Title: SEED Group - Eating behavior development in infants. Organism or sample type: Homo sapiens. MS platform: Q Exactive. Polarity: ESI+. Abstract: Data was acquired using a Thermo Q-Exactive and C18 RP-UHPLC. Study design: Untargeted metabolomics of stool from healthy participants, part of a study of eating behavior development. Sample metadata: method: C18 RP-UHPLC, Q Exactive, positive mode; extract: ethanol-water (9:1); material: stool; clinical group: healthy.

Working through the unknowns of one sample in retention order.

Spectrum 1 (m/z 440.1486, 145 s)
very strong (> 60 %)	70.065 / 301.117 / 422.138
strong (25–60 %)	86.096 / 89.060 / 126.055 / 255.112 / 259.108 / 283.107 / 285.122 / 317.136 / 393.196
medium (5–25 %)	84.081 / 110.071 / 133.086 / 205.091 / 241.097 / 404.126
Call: Formula candidates: C19H26N3O7S+ (87% of fragment height). Top candidate: [M+H]+ of C19H25N3O7S. Under C19H26N3O7S+: fragments: 422.138 C19H24N3O6S+, 404.126 C19H22N3O5S+, 301.117 C16H17N2O4+, 285.122 C16H17N2O3+, 283.107 C16H15N2O3+, 259.108 C14H15N2O3+, 255.112 C15H15N2O2+, 241.097 C14H13N2O2+, 133.086 C6H13O3+, 126.055 C6H8NO2+, 110.071 C5H8N3+, 89.060 C4H9O2+, 86.096 C5H12N+, 84.081 C5H10N+, 70.065 C4H8N+. Losses from the precursor: H2O to 422.138.

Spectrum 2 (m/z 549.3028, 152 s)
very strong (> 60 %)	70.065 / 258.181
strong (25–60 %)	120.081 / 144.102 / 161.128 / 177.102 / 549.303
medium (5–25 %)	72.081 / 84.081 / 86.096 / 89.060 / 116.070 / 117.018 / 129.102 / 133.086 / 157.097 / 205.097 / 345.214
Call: Formula candidates: C26H41N6O7+ (100% of fragment height). Low-mass fragments fit 161.128 C7H17N2O2+, 157.097 C7H13N2O2+, 144.102 C7H14NO2+, 133.086 C6H13O3+, 129.102 C6H13N2O+, 120.081 C8H10N+, 116.070 C5H10NO2+, 89.060 C4H9O2+, 86.096 C5H12N+, 84.081 C5H10N+, 72.081 C4H10N+, 70.065 C4H8N+. Commonly read as 120.081 (phenylalanine immonium), 89.060 (polyethylene glycol unit), 86.096 (leucine or isoleucine immonium), though other structures fit.

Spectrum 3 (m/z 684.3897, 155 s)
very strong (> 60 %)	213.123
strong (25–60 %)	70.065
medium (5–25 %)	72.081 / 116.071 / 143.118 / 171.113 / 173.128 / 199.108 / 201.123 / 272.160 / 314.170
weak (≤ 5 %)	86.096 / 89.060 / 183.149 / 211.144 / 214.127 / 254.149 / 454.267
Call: Low-mass fragments fit 173.128 C8H17N2O2+, 171.113 C8H15N2O2+, 143.118 C7H15N2O+, 116.071 C5H10NO2+, 72.081 C4H10N+, 70.065 C4H8N+. Commonly read as 70.065 (proline immonium), though other structures fit.

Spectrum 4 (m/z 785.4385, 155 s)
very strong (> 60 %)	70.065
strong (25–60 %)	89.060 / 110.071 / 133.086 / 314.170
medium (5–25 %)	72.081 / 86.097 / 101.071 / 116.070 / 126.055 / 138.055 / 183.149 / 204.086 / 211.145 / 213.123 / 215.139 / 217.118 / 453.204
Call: Low-mass fragments fit 138.055 C7H8NO2+, 126.055 C6H8NO2+, 116.070 C5H10NO2+, 110.071 C5H8N3+, 101.071 C4H9N2O+, 89.060 C4H9O2+, 86.097 C5H12N+, 72.081 C4H10N+, 70.065 C4H8N+. Commonly read as 110.071 (histidine immonium), 89.060 (polyethylene glycol unit), 86.097 (leucine or isoleucine immonium), though other structures fit.

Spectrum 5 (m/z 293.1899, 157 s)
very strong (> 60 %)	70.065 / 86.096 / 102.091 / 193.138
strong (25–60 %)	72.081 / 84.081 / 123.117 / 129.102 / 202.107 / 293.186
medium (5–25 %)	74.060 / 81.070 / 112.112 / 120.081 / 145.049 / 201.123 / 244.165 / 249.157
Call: Low-mass fragments fit 129.102 C6H13N2O+, 123.117 C9H15+, 112.112 C7H14N+, 102.091 C5H12NO+, 86.096 C5H12N+, 84.081 C5H10N+, 81.070 C6H9+, 74.060 C3H8NO+, 72.081 C4H10N+, 70.065 C4H8N+. Commonly read as 86.096 (leucine or isoleucine immonium), 84.081 (lysine or pipecolate immonium), 70.065 (proline immonium), though other structures fit.

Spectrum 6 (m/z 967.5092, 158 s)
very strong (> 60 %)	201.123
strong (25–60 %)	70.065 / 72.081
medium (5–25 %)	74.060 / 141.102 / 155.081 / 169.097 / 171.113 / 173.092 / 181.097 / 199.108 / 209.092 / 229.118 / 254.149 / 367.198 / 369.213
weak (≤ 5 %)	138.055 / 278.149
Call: Low-mass fragments fit 173.092 C7H13N2O3+, 171.113 C8H15N2O2+, 169.097 C8H13N2O2+, 155.081 C7H11N2O2+, 141.102 C7H13N2O+, 74.060 C3H8NO+, 72.081 C4H10N+, 70.065 C4H8N+. Commonly read as 70.065 (proline immonium), though other structures fit.

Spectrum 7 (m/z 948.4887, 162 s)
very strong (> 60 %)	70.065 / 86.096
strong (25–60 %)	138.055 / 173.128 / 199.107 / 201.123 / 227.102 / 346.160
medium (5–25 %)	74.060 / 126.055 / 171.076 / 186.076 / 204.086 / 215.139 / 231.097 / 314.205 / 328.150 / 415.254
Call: Low-mass fragments fit 173.128 C8H17N2O2+, 171.076 C7H11N2O3+, 138.055 C7H8NO2+, 86.096 C5H12N+, 74.060 C3H8NO+, 70.065 C4H8N+. Commonly read as 86.096 (leucine or isoleucine immonium), 70.065 (proline immonium), though other structures fit.

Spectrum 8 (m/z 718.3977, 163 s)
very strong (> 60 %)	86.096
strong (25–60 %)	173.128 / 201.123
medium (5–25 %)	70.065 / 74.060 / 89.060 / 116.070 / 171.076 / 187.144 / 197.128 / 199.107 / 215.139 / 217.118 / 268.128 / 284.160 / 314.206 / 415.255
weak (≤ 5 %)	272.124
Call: Low-mass fragments fit 173.128 C8H17N2O2+, 171.076 C7H11N2O3+, 116.070 C5H10NO2+, 89.060 C4H9O2+, 86.096 C5H12N+, 74.060 C3H8NO+, 70.065 C4H8N+. Commonly read as 86.096 (leucine or isoleucine immonium), though other structures fit.

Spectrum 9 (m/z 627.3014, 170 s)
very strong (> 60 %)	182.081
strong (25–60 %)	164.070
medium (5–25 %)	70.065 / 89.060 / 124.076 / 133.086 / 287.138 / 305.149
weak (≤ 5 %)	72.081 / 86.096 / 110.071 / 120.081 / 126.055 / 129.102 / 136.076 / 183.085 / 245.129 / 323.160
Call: Low-mass fragments fit 133.086 C6H13O3+, 124.076 C7H10NO+, 89.060 C4H9O2+, 70.065 C4H8N+.

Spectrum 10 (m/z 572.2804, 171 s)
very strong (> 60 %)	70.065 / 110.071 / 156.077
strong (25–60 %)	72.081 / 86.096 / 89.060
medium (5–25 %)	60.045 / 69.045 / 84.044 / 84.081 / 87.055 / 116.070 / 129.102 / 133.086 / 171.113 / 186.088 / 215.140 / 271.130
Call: Formula candidates: C26H42N3O11+ (100% of fragment height). Top candidate: [M+H]+ of C26H41N3O11. Under C26H42N3O11+: main product ions: 271.130 C12H19N2O5+, 215.140 C10H19N2O3+, 186.088 C7H12N3O3+, 171.113 C8H15N2O2+, 156.077 C6H10N3O2+, 133.086 C6H13O3+, 129.102 C6H13N2O+, 116.070 C5H10NO2+, 110.071 C5H8N3+, 89.060 C4H9O2+, 87.055 C3H7N2O+, 86.096 C5H12N+, 84.081 C5H10N+, 84.044 C4H6NO+, 72.081 C4H10N+, 70.065 C4H8N+, 69.045 C3H5N2+, 60.045 C2H6NO+.

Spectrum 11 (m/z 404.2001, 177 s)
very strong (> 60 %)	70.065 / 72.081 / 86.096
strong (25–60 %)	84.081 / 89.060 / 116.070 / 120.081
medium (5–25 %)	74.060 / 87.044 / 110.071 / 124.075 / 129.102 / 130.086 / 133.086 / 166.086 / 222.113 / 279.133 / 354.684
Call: Ion C17H30N3O8+, likely [M+H]+ of C17H29N3O8; structure open. This scan alone may not settle the call.
Peak assignments: m/z 70.065 C4H8N+; m/z 72.081 C4H10N+; m/z 74.060 C3H8NO+; m/z 84.081 C5H10N+; m/z 86.096 C5H12N+; m/z 87.044 C4H7O2+; m/z 89.060 C4H9O2+; m/z 110.071 C5H8N3+; m/z 116.070 C5H10NO2+; m/z 120.081 C8H10N+; m/z 124.075 C7H10NO+; m/z 129.102 C6H13N2O+; m/z 130.086 C6H12NO2+; m/z 133.086 C6H13O3+; m/z 166.086 C9H12NO2+; m/z 222.113 C12H16NO3+; m/z 279.133 C14H19N2O4+

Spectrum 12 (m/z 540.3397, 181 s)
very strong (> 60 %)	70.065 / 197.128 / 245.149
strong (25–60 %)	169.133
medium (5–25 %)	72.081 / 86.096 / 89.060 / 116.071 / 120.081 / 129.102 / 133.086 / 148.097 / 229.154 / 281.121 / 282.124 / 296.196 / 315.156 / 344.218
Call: Ion formula probably C26H46N5O7+.
Peak assignments: m/z 70.065 C4H8N+; m/z 72.081 C4H10N+; m/z 86.096 C5H12N+; m/z 116.071 C5H10NO2+; m/z 120.081 C8H10N+; m/z 129.102 C6H13N2O+; m/z 148.097 C6H14NO3+; m/z 169.133 C9H17N2O+; m/z 197.128 C10H17N2O2+; m/z 229.154 C11H21N2O3+; m/z 245.149 C11H21N2O4+; m/z 282.124 C16H16N3O2+; m/z 296.196 C15H26N3O3+; m/z 315.156 C14H23N2O6+; m/z 344.218 C16H30N3O5+

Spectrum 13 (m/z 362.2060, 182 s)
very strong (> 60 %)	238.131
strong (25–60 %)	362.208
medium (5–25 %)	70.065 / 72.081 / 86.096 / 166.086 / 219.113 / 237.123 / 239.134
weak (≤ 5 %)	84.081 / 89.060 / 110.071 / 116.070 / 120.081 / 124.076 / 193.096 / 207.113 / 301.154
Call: Low-mass fragments fit 86.096 C5H12N+, 72.081 C4H10N+, 70.065 C4H8N+.

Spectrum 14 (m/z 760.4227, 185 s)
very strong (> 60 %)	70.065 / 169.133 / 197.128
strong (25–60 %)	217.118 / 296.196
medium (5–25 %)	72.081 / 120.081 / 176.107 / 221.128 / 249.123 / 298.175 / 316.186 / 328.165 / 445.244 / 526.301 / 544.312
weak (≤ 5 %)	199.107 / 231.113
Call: Low-mass fragments fit 169.133 C9H17N2O+, 120.081 C8H10N+, 72.081 C4H10N+, 70.065 C4H8N+. Commonly read as 70.065 (proline immonium), though other structures fit.

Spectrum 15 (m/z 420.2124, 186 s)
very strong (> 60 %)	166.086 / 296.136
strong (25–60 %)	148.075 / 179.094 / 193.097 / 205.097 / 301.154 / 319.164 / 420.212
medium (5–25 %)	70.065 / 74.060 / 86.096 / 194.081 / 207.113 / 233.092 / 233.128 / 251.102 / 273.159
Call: Ion formula probably C21H30N3O6+. Another ion of the same compound would help confirm this.
Peak assignments: m/z 70.065 C4H8N+; m/z 74.060 C3H8NO+; m/z 86.096 C5H12N+; m/z 148.075 C9H10NO+; m/z 166.086 C9H12NO2+; m/z 179.094 C10H13NO2+•; m/z 193.097 C10H13N2O2+; m/z 194.081 C10H12NO3+; m/z 205.097 C11H13N2O2+; m/z 207.113 C11H15N2O2+; m/z 233.092 C12H13N2O3+; m/z 233.128 C13H17N2O2+; m/z 251.102 C12H15N2O4+; m/z 273.159 C16H21N2O2+; m/z 296.136 C14H20N2O5+•; m/z 301.154 C17H21N2O3+; m/z 319.164 C17H23N2O4+; m/z 420.212 precursor

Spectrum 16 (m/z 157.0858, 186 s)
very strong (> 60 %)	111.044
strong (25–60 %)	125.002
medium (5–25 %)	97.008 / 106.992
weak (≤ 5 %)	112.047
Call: Ion C8H13O3+, likely [M+H]+ of C8H12O3; structure open.
Peak assignments: m/z 111.044 C6H7O2+

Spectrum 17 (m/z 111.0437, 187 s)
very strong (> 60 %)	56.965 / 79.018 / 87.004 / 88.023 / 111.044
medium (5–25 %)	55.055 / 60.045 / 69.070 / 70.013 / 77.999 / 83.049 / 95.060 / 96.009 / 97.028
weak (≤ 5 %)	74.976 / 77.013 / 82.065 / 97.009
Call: Composition C6H7O2+; not identified further. Another ion of the same compound would help confirm this. Some main peaks are unassigned, so the spectrum may be mixed.

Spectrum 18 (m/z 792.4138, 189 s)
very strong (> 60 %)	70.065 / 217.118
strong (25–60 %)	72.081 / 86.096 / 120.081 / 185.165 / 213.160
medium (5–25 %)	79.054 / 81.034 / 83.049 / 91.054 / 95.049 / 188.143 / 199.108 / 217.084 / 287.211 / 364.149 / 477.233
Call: Low-mass fragments fit 120.081 C8H10N+, 95.049 C6H7O+, 91.054 C7H7+, 86.096 C5H12N+, 83.049 C5H7O+, 81.034 C5H5O+, 79.054 C6H7+, 72.081 C4H10N+, 70.065 C4H8N+. Commonly read as 120.081 (phenylalanine immonium), 86.096 (leucine or isoleucine immonium), 70.065 (proline immonium), though other structures fit.

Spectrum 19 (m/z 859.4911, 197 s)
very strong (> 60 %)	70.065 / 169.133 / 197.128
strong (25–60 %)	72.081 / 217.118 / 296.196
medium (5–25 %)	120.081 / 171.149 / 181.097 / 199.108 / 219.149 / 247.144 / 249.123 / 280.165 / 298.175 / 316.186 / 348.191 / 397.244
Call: Low-mass fragments fit 171.149 C9H19N2O+, 169.133 C9H17N2O+, 120.081 C8H10N+, 72.081 C4H10N+, 70.065 C4H8N+. Commonly read as 120.081 (phenylalanine immonium), 70.065 (proline immonium), though other structures fit.

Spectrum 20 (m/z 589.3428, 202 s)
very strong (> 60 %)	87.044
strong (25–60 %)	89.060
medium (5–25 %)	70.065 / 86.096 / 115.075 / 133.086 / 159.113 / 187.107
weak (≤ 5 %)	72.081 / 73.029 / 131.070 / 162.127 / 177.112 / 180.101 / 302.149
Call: Low-mass fragments fit 159.113 C7H15N2O2+, 133.086 C6H13O3+, 115.075 C6H11O2+, 89.060 C4H9O2+, 87.044 C4H7O2+, 86.096 C5H12N+, 70.065 C4H8N+. Commonly read as 133.086 (polyethylene glycol unit), 89.060 (polyethylene glycol unit), though other structures fit.

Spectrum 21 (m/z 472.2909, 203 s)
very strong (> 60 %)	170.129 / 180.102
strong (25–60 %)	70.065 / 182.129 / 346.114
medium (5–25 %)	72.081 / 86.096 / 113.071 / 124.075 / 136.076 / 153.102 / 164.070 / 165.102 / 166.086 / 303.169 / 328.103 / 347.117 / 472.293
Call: Low-mass fragments fit 170.129 C8H16N3O+, 165.102 C9H13N2O+, 153.102 C8H13N2O+, 136.076 C8H10NO+, 124.075 C7H10NO+, 113.071 C5H9N2O+, 86.096 C5H12N+, 72.081 C4H10N+, 70.065 C4H8N+. Commonly read as 70.065 (proline immonium), though other structures fit.

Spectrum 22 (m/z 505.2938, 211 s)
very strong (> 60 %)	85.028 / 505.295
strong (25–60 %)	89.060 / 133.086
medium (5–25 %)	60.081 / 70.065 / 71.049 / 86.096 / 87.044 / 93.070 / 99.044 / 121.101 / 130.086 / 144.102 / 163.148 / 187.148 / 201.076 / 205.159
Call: Formula candidates: C24H45N2O7S+ (100% of fragment height). Low-mass fragments fit 163.148 C12H19+, 144.102 C7H14NO2+, 133.086 C6H13O3+, 130.086 C6H12NO2+, 121.101 C9H13+, 99.044 C5H7O2+, 93.070 C7H9+, 89.060 C4H9O2+, 87.044 C4H7O2+, 86.096 C5H12N+, 85.028 C4H5O2+, 71.049 C4H7O+, 70.065 C4H8N+, 60.081 C3H10N+. Commonly read as 133.086 (polyethylene glycol unit), 89.060 (polyethylene glycol unit), 85.028 (the acylcarnitine marker), though other structures fit.

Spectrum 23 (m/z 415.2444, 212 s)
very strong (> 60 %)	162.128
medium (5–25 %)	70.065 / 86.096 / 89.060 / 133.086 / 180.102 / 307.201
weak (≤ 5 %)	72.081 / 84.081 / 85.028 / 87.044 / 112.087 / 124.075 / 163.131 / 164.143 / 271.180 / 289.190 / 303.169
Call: Formula candidates: C20H35N2O7+ (92% of fragment height). Low-mass fragments fit 162.128 C11H16N+, 133.086 C6H13O3+, 89.060 C4H9O2+, 86.096 C5H12N+, 70.065 C4H8N+.

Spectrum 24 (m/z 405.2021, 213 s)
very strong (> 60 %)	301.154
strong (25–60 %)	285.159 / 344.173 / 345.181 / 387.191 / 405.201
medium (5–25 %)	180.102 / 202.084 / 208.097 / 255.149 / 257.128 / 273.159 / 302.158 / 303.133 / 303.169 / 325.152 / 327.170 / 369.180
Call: Ion C21H29N2O6+, likely [M+H]+ of C21H28N2O6; structure open.
Peak assignments: m/z 180.102 C10H14NO2+; m/z 208.097 C11H14NO3+; m/z 255.149 C16H19N2O+; m/z 257.128 C15H17N2O2+; m/z 273.159 C16H21N2O2+; m/z 285.159 C17H21N2O2+; m/z 301.154 C17H21N2O3+; m/z 303.133 C16H19N2O4+; m/z 303.169 C17H23N2O3+; m/z 327.170 C19H23N2O3+; m/z 344.173 C19H24N2O4+•; m/z 345.181 C19H25N2O4+; m/z 369.180 C21H25N2O4+; m/z 387.191 C21H27N2O5+; m/z 405.201 precursor

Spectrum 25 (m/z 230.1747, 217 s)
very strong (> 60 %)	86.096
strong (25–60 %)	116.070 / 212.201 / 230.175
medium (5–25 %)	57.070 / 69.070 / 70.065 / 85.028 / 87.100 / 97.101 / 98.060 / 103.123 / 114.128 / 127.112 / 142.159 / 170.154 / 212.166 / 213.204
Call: Ion C12H24NO3+, likely [M+H]+ of C12H23NO3; structure open.
Peak assignments: m/z 57.070 C4H9+; m/z 69.070 C5H9+; m/z 70.065 C4H8N+; m/z 85.028 C4H5O2+; m/z 86.096 C5H12N+; m/z 97.101 C7H13+; m/z 98.060 C5H8NO+; m/z 114.128 C7H16N+; m/z 116.070 C5H10NO2+; m/z 127.112 C8H15O+; m/z 142.159 C9H20N+; m/z 170.154 C10H20NO+; m/z 230.175 precursor
